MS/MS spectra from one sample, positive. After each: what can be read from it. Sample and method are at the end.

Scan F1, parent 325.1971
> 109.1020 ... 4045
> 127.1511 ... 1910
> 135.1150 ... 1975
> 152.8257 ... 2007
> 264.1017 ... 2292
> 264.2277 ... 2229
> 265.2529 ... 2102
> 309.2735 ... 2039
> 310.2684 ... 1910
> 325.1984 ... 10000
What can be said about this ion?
Small ions: 109.1020 C8H13+. Formula: undetermined. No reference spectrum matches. Elutes at 479 s.

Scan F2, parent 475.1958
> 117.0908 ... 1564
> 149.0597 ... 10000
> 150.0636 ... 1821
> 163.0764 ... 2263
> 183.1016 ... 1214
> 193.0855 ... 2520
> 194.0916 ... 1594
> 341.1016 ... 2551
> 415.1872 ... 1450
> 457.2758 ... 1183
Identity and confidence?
Formula: undetermined. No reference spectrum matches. Elutes at 310 s.

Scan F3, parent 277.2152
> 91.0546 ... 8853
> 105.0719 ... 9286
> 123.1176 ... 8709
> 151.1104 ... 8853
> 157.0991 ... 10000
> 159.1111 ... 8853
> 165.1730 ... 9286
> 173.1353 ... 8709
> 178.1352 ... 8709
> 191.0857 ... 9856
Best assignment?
Small ions: 123.1176 C9H15+, 91.0546 C7H7+. Often a marker: 91.0546 (benzyl or tropylium); isomers are possible. Formula: undetermined. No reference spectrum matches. Elutes at 326 s.

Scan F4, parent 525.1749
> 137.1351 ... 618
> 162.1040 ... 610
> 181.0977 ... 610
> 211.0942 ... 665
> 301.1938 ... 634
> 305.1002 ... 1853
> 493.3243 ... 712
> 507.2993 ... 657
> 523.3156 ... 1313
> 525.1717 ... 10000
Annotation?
Ion formula probably C26H30NaO10+. Another ion of the same compound would help confirm this. Elutes at 340 s.

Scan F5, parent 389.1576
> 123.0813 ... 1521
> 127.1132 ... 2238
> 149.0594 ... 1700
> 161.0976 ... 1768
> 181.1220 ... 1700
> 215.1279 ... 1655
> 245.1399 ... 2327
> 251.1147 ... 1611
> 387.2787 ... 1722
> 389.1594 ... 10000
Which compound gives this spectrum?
Ion formula probably C19H26NaO7+. Elutes at 288 s.

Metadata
Organism or sample type: Homo sapiens
Mass spectrometer: maXis
Preparation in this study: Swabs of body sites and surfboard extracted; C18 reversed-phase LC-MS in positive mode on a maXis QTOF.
Run details: material: skin swab: Nose; method: C18 reversed phase, positive mode, maXis
Project: Surferbiome Ireland
